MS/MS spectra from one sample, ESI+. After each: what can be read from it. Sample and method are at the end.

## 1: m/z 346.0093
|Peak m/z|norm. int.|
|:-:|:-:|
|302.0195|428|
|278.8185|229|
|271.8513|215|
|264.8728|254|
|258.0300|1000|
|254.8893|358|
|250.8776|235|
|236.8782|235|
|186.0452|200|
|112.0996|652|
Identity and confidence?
Reads as inorganic or metal-containing ion. Energy setting: 25.

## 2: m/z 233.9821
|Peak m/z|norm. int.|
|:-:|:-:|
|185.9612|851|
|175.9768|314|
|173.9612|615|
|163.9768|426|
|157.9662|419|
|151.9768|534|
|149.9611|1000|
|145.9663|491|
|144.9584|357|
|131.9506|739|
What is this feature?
Reads as inorganic or metal-containing ion. Energy setting: 25.

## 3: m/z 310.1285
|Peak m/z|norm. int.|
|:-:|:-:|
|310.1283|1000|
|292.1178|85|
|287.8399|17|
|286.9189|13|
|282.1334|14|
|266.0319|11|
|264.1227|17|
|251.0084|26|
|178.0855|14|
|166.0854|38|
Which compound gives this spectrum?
Tentative composition C15H20NO6+. Energy setting: 10.
Annotated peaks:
166.0854: C9H12NO2+ loss of C6H8O4
178.0855: C10H12NO2+ loss of C5H8O4
264.1227: C14H18NO4+ loss of CH2O2
282.1334: C14H20NO5+ loss of CO
292.1178: C15H18NO5+ loss of H2O
310.1283: C15H20NO6+ precursor

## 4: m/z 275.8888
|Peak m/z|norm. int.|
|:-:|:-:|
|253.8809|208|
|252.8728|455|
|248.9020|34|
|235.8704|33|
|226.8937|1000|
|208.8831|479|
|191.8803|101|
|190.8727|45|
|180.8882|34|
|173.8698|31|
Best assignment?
Reads as inorganic or metal-containing ion. Energy setting: 25.

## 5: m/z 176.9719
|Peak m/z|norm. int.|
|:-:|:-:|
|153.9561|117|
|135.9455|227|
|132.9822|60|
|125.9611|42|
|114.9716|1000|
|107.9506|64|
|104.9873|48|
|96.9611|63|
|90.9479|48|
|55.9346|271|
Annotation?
Reads as inorganic or metal-containing ion. Energy setting: 25.

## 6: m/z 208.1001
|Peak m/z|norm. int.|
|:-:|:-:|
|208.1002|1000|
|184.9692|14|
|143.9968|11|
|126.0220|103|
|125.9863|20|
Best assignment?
Tentatively CHES, O=S(=O)(O)CCNC1CCCCC1 or a related isomer (C8H17NO3S, [M+H]+). Likely class: Organic sulfonic acids and derivatives. Energy setting: 10.
Annotated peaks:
126.0220: C2H8NO3S+ loss of C6H10
208.1002: C8H18NO3S+ precursor
Ranked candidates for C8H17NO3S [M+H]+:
CHES, O=S(=O)(O)CCNC1CCCCC1 0.32
none of these 0.68

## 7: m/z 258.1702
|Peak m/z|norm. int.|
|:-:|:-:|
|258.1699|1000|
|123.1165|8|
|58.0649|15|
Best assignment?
C13H24NO4+; most likely C13H23NO4 as [M+H]+. No structure assigned. Energy setting: 10.
Annotated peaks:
58.0649: C3H8N+
123.1165: C9H15+ loss of C4H9NO4
258.1699: C13H24NO4+ precursor
Ranked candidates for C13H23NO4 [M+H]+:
4-oxo-4-(2,2,6,6-tetramethylpiperidin-4-yl)oxybutanoic acid, CC1(C)CC(OC(=O)CCC(=O)O)CC(C)(C)N1 0.48
none of these 0.52

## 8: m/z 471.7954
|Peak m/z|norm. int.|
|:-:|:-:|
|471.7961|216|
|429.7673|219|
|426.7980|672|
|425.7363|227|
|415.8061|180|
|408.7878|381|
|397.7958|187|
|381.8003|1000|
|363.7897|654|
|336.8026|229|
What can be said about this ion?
Reads as inorganic or metal-containing ion. Energy setting: 25.

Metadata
Study organism: Homo sapiens
Dataset: Recurrent unidentified spectra of human plasma (consensus spectra)
